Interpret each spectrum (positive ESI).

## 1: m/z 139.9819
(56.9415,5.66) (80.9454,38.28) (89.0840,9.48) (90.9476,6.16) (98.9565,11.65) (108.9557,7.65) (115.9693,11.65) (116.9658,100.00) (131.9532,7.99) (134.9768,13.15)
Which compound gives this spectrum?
Reads as inorganic or metal-containing ion. RT = 181 s

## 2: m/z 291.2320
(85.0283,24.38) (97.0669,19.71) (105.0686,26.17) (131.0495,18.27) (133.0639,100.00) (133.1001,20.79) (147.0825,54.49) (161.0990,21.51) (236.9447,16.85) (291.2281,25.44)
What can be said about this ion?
Ion formula probably C19H31O2+. Some main peaks are unassigned, so the spectrum may be mixed. RT = 181 s

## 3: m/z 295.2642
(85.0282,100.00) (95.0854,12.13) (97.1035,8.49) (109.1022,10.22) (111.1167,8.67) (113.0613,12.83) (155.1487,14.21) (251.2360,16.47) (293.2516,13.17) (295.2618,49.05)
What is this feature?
Ion formula probably C19H35O2+. This scan alone may not settle the call. RT = 182 s.
Annotated peaks: 295.2618: C19H35O2+ precursor; 251.2360: C17H31O+; 111.1167: C8H15+; 95.0854: C7H11+; 85.0282: C4H5O2+

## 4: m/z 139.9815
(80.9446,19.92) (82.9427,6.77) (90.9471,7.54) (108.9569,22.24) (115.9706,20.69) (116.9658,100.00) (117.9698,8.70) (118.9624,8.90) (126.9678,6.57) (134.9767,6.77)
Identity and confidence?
Reads as inorganic or metal-containing ion. RT = 182 s

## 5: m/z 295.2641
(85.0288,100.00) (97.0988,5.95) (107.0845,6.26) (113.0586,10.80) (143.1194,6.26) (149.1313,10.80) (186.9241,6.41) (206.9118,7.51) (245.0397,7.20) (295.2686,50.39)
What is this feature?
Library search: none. Candidate ion formulas, none certain: C19H35O2+, score 0.13. Fragments with one fitting formula: 85.0288 C4H5O2+. RT = 183 s

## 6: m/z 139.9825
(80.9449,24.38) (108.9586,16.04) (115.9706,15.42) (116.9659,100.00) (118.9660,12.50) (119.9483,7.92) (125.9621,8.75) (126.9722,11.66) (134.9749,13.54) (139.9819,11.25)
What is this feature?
Reads as inorganic or metal-containing ion. RT = 184 s

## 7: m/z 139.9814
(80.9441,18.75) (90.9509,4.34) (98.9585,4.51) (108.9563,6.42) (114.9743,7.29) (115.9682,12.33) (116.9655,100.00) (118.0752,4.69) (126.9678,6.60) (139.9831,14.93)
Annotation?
Reads as inorganic or metal-containing ion. RT = 185 s

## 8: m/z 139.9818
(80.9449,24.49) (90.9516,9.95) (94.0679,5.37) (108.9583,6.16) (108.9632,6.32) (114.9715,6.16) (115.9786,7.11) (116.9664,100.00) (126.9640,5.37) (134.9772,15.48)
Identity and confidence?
Reads as inorganic or metal-containing ion. RT = 186 s

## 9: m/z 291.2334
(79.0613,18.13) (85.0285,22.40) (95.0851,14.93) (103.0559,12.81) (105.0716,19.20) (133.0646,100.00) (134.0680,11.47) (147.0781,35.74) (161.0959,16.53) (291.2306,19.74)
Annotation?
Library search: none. Formula: undetermined. Fragments with one fitting formula: 95.0851 C7H11+, 85.0285 C4H5O2+. RT = 186 s

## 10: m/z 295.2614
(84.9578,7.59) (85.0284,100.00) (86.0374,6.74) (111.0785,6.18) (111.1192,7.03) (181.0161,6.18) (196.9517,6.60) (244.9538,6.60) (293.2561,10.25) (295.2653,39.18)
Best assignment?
Ion formula probably C19H35O2+. This scan alone may not settle the call. RT = 187 s.
Annotated peaks: 295.2653: C19H35O2+ precursor; 85.0284: C4H5O2+

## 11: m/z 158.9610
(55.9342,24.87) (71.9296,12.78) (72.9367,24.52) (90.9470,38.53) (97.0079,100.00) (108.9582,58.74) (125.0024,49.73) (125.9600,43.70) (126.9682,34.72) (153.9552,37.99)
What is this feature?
Reads as inorganic or metal-containing ion. RT = 188 s

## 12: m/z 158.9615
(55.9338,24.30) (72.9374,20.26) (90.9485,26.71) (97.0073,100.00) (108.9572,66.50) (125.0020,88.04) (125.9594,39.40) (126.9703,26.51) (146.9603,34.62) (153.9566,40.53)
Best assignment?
Reads as inorganic or metal-containing ion. RT = 189 s

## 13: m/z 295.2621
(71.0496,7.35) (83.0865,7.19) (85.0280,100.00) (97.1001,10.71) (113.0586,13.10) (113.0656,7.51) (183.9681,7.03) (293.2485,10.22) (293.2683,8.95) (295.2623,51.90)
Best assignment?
Ion formula probably C19H35O2+. RT = 189 s.
Candidates for C19H34O2 [M+H]+, with the chance of each: 0.09 6-methyl-2-tridecyl-2,3-dihydropyran-4-one, CCCCCCCCCCCCCC1CC(=O)C=C(C)O1; 0.91 not listed
Annotated peaks: 295.2623: C19H35O2+ precursor; 85.0280: C4H5O2+; 83.0865: C6H11+; 71.0496: C4H7O+

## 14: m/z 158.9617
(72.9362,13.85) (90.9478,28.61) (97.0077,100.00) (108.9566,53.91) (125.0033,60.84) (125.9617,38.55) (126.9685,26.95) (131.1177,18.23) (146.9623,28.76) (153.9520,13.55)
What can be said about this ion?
Reads as inorganic or metal-containing ion. RT = 190 s

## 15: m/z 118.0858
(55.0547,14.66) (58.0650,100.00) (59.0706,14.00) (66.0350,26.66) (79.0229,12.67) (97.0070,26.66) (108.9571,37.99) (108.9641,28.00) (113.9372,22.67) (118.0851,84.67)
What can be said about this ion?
Ion formula C5H12NO2+; adduct and structure open. RT = 191 s

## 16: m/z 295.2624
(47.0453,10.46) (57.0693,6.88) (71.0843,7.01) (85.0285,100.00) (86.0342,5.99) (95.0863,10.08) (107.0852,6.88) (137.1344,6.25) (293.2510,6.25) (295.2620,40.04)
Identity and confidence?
Ion C19H35O2+, likely [M+H]+ of C19H34O2; structure open. RT = 191 s.
Annotated peaks: 295.2620: C19H35O2+ precursor; 107.0852: C8H11+; 95.0863: C7H11+; 85.0285: C4H5O2+; 57.0693: C4H9+

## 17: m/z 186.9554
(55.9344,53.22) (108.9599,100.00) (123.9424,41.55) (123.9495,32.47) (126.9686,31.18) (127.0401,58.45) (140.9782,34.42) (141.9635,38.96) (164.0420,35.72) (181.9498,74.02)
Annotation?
Reads as inorganic or metal-containing ion. This scan alone may not settle the call. RT = 192 s

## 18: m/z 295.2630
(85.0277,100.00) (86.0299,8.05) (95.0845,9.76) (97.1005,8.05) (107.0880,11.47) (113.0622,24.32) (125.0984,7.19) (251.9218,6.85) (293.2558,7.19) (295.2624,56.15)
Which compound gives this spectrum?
Ion C19H35O2+, likely [M+H]+ of C19H34O2; structure open. This scan alone may not settle the call. RT = 192 s.
Annotated peaks: 295.2624: C19H35O2+ precursor; 97.1005: C7H13+; 95.0845: C7H11+; 85.0277: C4H5O2+

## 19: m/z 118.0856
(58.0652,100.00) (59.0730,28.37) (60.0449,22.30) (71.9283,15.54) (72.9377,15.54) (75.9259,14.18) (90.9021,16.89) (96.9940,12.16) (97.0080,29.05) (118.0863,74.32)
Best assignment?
Ion formula probably C5H12NO2+. RT = 192 s

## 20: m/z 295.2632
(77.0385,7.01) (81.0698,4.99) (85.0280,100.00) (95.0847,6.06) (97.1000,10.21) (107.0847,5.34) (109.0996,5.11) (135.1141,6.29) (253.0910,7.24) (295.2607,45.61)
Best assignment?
Ion C19H35O2+, likely [M+H]+ of C19H34O2; structure open. This scan alone may not settle the call. RT = 193 s.
Annotated peaks: 295.2607: C19H35O2+ precursor; 107.0847: C8H11+; 95.0847: C7H11+; 85.0280: C4H5O2+; 81.0698: C6H9+; 77.0385: C6H5+

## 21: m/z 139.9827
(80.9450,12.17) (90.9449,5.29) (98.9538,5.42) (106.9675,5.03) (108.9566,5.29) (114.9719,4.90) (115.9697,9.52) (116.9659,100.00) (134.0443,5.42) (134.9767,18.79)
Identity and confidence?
Reads as inorganic or metal-containing ion. RT = 193 s

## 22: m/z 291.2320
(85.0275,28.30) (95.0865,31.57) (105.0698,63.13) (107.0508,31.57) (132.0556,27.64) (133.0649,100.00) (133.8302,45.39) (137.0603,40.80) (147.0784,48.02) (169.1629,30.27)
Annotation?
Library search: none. Formula: undetermined. Fragments with one fitting formula: 137.0603 C8H9O2+, 105.0698 C8H9+, 85.0275 C4H5O2+. RT = 194 s

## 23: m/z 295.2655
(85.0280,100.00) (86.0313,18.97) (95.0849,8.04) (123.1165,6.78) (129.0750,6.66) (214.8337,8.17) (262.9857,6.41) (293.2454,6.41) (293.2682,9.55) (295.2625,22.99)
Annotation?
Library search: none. Formula: undetermined. Fragments with one fitting formula: 95.0849 C7H11+, 85.0280 C4H5O2+. RT = 194 s

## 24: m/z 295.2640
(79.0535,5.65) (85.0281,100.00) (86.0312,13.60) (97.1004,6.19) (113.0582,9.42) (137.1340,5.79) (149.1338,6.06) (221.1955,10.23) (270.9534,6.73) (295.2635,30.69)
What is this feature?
Ion formula C19H35O2+; adduct and structure open. This scan alone may not settle the call. RT = 196 s.
Annotated peaks: 295.2635: C19H35O2+ precursor; 97.1004: C7H13+; 85.0281: C4H5O2+; 79.0535: C6H7+

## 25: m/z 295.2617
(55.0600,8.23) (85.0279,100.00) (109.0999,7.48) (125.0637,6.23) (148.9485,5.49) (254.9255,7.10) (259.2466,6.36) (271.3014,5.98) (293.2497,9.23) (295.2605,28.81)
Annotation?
Ion formula probably C19H35O2+. This scan alone may not settle the call. RT = 197 s.
Annotated peaks: 295.2605: C19H35O2+ precursor; 85.0279: C4H5O2+

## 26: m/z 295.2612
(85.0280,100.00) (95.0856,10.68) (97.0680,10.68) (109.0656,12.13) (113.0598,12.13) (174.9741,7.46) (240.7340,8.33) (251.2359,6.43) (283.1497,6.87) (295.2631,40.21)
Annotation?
Ion formula probably C19H35O2+. This scan alone may not settle the call. RT = 198 s.
Annotated peaks: 251.2359: C17H31O+; 113.0598: C6H9O2+; 109.0656: C7H9O+; 95.0856: C7H11+; 85.0280: C4H5O2+

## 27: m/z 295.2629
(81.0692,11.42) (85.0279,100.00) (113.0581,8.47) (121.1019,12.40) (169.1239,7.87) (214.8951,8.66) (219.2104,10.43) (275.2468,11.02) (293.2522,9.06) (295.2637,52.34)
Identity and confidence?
Ion formula probably C19H35O2+. RT = 199 s.
Annotated peaks: 295.2637: C19H35O2+ precursor; 219.2104: C16H27+; 121.1019: C9H13+; 85.0279: C4H5O2+; 81.0692: C6H9+

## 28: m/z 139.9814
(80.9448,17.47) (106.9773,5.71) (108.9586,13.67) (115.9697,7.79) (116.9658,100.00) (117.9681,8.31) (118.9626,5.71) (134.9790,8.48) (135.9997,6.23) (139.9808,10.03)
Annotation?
Reads as inorganic or metal-containing ion. RT = 200 s

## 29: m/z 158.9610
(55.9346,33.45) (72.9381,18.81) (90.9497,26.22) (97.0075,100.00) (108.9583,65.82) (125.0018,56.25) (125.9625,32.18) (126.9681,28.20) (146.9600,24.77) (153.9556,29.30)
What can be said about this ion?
Reads as inorganic or metal-containing ion. RT = 200 s

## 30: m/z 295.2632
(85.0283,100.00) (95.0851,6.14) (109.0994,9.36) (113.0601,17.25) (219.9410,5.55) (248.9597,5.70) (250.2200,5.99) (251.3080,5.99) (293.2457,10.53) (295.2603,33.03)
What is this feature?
Ion formula probably C19H35O2+. RT = 201 s.
Candidates for C19H34O2 [M+H]+, with the chance of each: 0.18 6-methyl-2-tridecyl-2,3-dihydropyran-4-one, CCCCCCCCCCCCCC1CC(=O)C=C(C)O1; 0.82 not listed
Annotated peaks: 295.2603: C19H35O2+ precursor; 113.0601: C6H9O2+; 95.0851: C7H11+; 85.0283: C4H5O2+

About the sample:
Organism or sample type: Dictyotales
Instrument: UHPLC-ESI-MS qTof
Preparation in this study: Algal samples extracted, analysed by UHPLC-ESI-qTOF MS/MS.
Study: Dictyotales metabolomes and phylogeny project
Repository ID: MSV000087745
